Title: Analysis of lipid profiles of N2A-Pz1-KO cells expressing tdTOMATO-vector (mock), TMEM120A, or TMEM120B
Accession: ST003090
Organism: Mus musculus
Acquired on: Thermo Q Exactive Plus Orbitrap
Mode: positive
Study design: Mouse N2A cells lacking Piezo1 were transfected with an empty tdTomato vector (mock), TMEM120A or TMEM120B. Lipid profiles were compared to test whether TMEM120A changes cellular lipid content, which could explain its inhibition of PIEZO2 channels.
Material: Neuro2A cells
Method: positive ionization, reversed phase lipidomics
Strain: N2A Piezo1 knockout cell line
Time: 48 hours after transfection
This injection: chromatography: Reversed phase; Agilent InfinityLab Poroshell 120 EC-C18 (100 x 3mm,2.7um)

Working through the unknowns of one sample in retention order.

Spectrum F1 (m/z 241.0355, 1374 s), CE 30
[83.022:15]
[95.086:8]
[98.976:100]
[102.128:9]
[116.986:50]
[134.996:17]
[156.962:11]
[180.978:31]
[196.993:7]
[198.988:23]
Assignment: Unknown. The spectrum may be mixed.

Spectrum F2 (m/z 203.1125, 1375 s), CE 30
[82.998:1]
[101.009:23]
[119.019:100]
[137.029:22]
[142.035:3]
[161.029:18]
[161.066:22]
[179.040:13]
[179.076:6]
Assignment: Reads as magnesium adduct ion (MgC8H19O4+). The spectrum may be mixed.

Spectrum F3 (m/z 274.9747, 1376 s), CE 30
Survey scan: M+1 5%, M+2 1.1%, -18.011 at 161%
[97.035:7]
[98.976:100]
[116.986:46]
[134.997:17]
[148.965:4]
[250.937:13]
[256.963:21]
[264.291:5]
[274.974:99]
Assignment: Reads as inorganic or metal-containing ion.

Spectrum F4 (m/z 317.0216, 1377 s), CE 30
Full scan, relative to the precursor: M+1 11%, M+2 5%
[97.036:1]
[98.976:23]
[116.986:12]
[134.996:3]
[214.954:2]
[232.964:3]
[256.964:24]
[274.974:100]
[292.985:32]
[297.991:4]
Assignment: Reads as inorganic or metal-containing ion.

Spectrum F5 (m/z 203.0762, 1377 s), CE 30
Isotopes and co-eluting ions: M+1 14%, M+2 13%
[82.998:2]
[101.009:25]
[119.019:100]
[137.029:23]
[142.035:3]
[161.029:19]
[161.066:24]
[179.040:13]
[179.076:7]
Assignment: Reads as magnesium adduct ion (MgC7H15O5+).

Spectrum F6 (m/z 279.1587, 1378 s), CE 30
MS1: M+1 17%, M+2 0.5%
[57.071:24] C4H9+
[98.976:5]
[104.993:3]
[116.986:2]
[149.023:100] C8H5O3+ (loss of C8H18O)
[167.034:2]
[177.007:3]
Assignment: [M+H]+ of C16H22O4; best candidate, uncertain: MEHP, CCCCC(CC)COC(=O)c1ccccc1C(=O)O. Likely class: Benzene and substituted derivatives.
Chance of each structure for C16H22O4 [M+H]+: MEHP, CCCCC(CC)COC(=O)c1ccccc1C(=O)O, p=54%; Dibutyl phthalate, CCCCOC(=O)c1ccccc1C(=O)OCCCC, p=8%; Octyl hydrogen phthalate, CCCCCCCCOC(=O)c1ccccc1C(=O)O, p=6%; Diisobutyl phthalate, CC(C)COC(=O)c1ccccc1C(=O)OCC(C)C, p=4%; other, p=28%

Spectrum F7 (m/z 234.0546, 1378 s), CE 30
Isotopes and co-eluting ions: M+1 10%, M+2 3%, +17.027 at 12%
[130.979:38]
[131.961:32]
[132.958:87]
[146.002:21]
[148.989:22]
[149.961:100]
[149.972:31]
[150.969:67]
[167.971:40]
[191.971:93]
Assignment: Reads as iron adduct ion (FeC8H18O4+).

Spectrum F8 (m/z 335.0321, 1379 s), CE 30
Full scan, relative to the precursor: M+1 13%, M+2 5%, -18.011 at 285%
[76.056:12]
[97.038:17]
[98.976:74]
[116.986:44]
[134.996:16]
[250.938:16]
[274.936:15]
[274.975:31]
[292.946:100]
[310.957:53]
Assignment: Reads as inorganic or metal-containing ion.

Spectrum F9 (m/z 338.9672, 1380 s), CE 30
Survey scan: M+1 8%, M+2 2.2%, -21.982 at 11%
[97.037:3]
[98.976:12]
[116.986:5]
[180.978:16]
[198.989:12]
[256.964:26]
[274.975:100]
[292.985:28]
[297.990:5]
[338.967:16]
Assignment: Reads as inorganic or metal-containing ion.

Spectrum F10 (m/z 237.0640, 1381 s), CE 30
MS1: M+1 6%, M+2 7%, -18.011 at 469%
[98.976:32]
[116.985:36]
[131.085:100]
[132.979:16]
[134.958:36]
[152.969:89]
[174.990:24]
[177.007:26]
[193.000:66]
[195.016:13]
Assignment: No confident match or formula.

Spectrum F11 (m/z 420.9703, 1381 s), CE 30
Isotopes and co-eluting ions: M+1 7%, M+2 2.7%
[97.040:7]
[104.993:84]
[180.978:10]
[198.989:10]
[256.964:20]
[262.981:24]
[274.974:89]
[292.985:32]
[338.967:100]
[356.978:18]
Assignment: Reads as inorganic or metal-containing ion.

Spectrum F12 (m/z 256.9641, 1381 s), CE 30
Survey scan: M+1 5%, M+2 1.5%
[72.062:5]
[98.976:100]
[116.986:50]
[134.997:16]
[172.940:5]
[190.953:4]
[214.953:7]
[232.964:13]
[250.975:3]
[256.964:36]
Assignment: Reads as inorganic or metal-containing ion.

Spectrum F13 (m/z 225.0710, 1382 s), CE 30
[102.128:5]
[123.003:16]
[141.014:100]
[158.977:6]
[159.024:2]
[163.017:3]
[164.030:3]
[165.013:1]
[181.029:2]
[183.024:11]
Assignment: Formula candidates: C8H18O3PS+ (67% of fragment height). The spectrum may be mixed.

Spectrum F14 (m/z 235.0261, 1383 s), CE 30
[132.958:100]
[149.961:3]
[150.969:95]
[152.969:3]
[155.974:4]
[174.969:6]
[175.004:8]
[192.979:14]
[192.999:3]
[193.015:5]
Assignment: Reads as inorganic or metal-containing ion. The spectrum may be mixed.

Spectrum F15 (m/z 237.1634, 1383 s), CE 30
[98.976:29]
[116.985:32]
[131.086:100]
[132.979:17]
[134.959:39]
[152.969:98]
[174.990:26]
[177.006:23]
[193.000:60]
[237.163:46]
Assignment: Tentative composition C18H21+. This spectrum alone may not be enough to confirm it. Some main peaks are unassigned, so the spectrum may be mixed. The spectrum may be mixed.

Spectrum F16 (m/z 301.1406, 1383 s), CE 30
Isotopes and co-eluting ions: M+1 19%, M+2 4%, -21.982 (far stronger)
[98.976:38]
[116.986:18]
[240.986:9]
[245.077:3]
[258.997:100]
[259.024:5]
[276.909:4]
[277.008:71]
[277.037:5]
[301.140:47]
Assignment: The ion is C16H22NaO4+. Another ion of the same compound would help confirm this. Some main peaks are unassigned, so the spectrum may be mixed.

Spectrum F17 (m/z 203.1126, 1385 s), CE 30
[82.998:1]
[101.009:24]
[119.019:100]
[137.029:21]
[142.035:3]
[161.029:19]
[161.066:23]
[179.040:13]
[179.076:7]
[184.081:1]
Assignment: Reads as magnesium adduct ion (MgC8H19O4+). The spectrum may be mixed.

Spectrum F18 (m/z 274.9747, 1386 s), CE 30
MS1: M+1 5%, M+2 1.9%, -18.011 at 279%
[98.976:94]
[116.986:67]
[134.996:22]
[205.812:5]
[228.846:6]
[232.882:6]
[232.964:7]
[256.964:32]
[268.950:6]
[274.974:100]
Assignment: Reads as inorganic or metal-containing ion.

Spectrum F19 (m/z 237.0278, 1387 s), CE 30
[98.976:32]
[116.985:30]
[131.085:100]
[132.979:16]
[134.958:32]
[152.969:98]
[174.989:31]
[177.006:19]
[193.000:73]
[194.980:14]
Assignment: Not annotated. The spectrum may be mixed.

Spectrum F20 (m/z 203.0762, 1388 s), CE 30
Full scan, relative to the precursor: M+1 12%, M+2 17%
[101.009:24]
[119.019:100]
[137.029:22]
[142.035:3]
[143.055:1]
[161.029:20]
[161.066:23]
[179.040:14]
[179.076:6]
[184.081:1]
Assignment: Reads as magnesium adduct ion (MgC7H15O5+).

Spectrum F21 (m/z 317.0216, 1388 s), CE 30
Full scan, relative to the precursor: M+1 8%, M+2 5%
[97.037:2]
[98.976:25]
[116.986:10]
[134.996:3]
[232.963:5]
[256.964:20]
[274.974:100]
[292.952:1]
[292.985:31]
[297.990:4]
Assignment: Reads as inorganic or metal-containing ion.

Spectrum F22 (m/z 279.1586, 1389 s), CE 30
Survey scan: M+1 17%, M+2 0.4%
[57.071:26] C4H9+
[98.976:4]
[104.993:3]
[116.986:2]
[149.023:100] C8H5O3+ (loss of C8H18O)
[167.034:2]
[177.007:3]
Assignment: [M+H]+ of C16H22O4; best candidate, uncertain: MEHP, CCCCC(CC)COC(=O)c1ccccc1C(=O)O. Likely class: Benzene and substituted derivatives.
Chance of each structure for C16H22O4 [M+H]+: MEHP, CCCCC(CC)COC(=O)c1ccccc1C(=O)O, p=54%; Dibutyl phthalate, CCCCOC(=O)c1ccccc1C(=O)OCCCC, p=8%; Octyl hydrogen phthalate, CCCCCCCCOC(=O)c1ccccc1C(=O)O, p=6%; Diisobutyl phthalate, CC(C)COC(=O)c1ccccc1C(=O)OCC(C)C, p=4%; other, p=28%

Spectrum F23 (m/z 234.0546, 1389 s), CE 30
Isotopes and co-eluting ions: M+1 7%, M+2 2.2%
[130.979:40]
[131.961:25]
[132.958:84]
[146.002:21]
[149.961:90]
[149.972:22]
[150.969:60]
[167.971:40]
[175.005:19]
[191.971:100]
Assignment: Reads as iron adduct ion (FeC8H18O4+).

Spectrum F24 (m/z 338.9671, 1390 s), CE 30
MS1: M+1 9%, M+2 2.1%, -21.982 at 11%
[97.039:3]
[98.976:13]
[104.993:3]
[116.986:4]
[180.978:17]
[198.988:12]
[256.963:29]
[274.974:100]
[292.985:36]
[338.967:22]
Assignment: Reads as inorganic or metal-containing ion.

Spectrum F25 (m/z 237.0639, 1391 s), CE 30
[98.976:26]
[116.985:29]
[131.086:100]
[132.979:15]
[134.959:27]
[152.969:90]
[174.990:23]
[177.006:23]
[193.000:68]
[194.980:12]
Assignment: Not annotated. The spectrum may be mixed.

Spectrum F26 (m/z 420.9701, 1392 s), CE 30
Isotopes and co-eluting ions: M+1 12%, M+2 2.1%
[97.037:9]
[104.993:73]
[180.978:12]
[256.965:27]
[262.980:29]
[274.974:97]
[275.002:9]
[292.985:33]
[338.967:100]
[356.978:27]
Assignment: Reads as inorganic or metal-containing ion.

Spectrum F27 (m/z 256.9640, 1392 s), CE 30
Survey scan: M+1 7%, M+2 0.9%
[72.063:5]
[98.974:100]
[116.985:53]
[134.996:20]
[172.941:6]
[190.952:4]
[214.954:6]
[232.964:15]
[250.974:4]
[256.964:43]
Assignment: Reads as inorganic or metal-containing ion.

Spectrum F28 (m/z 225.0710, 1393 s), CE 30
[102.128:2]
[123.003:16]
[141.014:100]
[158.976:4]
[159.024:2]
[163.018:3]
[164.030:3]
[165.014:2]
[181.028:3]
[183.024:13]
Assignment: Formula candidates: C15H10FO+ (55% of fragment height). The spectrum may be mixed.

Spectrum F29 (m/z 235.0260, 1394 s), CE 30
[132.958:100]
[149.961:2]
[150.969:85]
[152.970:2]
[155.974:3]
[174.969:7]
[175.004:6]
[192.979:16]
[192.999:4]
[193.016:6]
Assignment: Reads as inorganic or metal-containing ion. The spectrum may be mixed.

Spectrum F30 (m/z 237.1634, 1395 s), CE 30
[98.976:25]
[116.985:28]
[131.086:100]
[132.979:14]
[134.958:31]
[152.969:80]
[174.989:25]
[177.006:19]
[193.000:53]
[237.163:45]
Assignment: Tentative composition C18H21+. This spectrum alone may not be enough to confirm it. Some main peaks are unassigned, so the spectrum may be mixed. The spectrum may be mixed.
